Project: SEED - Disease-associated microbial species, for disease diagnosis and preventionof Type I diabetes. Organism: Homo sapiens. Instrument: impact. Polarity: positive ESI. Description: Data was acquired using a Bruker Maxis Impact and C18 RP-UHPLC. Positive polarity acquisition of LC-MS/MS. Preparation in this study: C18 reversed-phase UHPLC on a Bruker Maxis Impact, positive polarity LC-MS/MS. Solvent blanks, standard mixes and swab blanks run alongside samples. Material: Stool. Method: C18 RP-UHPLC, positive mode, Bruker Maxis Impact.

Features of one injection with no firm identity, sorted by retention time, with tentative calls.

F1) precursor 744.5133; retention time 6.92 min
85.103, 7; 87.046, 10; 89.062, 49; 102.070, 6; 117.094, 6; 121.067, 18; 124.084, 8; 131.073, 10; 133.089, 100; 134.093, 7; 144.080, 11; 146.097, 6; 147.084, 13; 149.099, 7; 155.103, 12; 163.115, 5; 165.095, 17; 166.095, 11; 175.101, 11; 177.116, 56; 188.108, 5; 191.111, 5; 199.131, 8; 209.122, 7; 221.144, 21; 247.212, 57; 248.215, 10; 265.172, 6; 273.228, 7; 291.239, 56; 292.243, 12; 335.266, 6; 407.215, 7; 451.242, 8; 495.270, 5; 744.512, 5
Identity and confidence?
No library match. No confident formula. Low-mass fragments fit 89.062 C4H9O2+, 85.103 C6H13+. Possible markers: 89.062 (polyethylene glycol unit).

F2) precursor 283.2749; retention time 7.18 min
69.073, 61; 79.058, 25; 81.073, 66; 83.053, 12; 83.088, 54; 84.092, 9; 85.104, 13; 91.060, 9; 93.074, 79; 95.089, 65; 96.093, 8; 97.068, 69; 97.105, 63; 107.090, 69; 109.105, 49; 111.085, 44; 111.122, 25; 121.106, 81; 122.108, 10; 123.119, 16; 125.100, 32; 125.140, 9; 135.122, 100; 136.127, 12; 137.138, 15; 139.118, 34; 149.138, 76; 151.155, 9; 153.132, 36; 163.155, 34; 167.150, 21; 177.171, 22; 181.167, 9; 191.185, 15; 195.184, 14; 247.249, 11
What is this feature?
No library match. No confident formula.

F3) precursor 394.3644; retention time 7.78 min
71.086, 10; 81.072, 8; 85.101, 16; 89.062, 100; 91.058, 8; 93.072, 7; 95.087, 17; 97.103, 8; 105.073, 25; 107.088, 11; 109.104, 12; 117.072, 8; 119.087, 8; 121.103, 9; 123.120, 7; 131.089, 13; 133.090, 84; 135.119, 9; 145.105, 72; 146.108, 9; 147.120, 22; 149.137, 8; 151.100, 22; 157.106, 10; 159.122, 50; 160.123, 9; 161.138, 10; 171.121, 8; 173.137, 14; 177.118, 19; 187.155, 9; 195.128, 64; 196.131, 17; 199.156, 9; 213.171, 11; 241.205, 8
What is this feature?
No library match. No confident formula. Low-mass fragments fit 121.103 C9H13+, 97.103 C7H13+, 95.087 C7H11+, 85.101 C6H13+, 81.072 C6H9+, 71.086 C5H11+.
